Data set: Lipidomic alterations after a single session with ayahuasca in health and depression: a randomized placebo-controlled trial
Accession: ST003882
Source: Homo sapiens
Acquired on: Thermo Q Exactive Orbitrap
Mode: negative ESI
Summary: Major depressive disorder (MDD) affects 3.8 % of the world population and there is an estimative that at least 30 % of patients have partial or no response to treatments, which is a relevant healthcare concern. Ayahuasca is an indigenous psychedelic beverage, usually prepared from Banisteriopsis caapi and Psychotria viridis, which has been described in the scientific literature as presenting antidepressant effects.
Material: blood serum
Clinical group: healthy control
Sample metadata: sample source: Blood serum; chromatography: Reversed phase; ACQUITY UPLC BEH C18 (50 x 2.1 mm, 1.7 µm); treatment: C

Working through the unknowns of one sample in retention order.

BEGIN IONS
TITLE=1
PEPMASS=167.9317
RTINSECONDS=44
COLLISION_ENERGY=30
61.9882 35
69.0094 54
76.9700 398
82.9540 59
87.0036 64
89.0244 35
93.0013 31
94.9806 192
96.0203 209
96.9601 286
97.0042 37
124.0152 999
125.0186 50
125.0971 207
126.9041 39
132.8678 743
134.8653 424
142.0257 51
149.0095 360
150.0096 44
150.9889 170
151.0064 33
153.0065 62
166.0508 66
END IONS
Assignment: No annotation. The spectrum may be mixed.

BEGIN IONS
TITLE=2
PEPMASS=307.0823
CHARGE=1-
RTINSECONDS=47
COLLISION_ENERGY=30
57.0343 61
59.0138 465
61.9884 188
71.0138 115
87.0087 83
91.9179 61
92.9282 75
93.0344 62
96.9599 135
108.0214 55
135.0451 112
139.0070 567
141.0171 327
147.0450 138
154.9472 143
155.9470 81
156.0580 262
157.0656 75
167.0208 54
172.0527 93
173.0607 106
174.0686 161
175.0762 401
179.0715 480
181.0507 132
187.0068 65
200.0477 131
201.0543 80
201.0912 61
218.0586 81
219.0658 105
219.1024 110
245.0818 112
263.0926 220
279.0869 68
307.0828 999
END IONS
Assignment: Mass differences fit CO to 279.0869, CO2 to 263.0926. Ion formula C15H15O7-; adduct and structure open. Estimated probability 0.93.

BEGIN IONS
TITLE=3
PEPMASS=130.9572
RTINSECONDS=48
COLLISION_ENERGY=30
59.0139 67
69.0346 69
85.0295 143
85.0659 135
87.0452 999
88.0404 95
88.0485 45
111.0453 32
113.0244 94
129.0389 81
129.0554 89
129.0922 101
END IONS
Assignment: Unknown. The spectrum may be mixed.

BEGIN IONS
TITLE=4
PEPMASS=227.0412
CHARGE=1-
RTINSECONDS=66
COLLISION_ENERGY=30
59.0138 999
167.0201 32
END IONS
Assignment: Small ions: 59.0138 C2H3O2-. Formula candidates: C6H11O9- (score 0.86, explains 76%). If right, neutral C6H12O9, [M-H]-.

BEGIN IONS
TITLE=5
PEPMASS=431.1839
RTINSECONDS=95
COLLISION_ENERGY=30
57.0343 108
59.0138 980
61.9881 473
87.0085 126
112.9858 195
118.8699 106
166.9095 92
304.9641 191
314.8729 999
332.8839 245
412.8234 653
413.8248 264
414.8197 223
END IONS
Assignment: Small ions: 87.0085 C3H3O3-, 59.0138 C2H3O2-, 57.0343 C3H5O-.

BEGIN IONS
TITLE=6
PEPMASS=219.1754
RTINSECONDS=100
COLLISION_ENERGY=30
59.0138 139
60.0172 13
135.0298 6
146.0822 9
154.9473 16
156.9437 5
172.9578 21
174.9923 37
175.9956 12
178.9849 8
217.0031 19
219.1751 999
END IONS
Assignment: Unassigned.

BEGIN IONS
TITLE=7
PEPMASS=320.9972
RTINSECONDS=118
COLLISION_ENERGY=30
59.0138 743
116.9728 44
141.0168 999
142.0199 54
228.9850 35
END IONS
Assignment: Reads as salt cluster ion (C6H12O10PNa2-). Estimated probability 0.96.

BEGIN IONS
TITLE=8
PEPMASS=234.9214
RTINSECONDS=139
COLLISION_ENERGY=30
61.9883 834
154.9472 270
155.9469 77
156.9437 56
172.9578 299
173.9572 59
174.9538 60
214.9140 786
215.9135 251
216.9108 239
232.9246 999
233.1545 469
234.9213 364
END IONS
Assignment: Likely inorganic or metal-containing ion. Estimated probability 0.80.

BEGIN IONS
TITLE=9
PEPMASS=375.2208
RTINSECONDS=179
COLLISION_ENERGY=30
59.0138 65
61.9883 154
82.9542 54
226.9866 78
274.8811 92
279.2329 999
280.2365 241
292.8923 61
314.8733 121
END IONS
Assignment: Small ions: 59.0138 C2H3O2-. Formula candidates: C19H35O5S- (score 0.12, explains 27%).

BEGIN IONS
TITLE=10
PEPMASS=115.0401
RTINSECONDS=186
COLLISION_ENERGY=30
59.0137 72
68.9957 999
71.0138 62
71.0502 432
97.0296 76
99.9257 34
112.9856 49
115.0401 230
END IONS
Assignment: Mass differences fit CO2 to 71.0502. Likely formula C5H8O3 ([M-H]-, ion C5H7O3-). The spectrum may be mixed.

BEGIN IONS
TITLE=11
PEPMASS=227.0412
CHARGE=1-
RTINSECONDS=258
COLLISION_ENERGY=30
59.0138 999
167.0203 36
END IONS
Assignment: Small ions: 59.0138 C2H3O2-. Formula candidates: C6H11O9- (score 0.29, explains 63%); C7H15O4S2- (score 0.27, explains 75%).

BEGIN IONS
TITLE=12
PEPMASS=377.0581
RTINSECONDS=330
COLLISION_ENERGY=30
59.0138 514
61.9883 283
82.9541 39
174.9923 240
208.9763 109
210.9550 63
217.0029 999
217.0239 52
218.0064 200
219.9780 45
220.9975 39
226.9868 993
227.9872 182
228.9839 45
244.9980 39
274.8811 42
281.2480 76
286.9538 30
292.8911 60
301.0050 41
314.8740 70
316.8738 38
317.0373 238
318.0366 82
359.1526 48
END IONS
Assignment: Small ions: 59.0138 C2H3O2-. The spectrum may be mixed.

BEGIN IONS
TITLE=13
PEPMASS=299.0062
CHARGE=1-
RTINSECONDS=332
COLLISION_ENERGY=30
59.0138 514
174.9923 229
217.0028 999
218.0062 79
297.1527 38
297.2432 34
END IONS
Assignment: Small ions: 59.0138 C2H3O2-. Formula candidates: C9H4FN4O7- (score 0.17, explains 68%).

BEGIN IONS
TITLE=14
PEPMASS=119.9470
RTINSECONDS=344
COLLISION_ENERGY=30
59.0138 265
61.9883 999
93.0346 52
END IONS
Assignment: Not annotated.

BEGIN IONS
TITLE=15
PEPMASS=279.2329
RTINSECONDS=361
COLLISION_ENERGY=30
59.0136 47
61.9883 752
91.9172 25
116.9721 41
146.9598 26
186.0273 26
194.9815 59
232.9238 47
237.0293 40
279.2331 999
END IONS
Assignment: Ion formula C18H31O2-; adduct and structure open.

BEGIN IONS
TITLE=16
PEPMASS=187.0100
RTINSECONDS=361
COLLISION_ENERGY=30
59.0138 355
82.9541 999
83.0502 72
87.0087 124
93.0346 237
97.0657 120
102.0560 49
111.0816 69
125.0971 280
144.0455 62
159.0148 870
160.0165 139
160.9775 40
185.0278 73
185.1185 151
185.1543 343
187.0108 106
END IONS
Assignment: Mass differences fit CO to 159.0148.
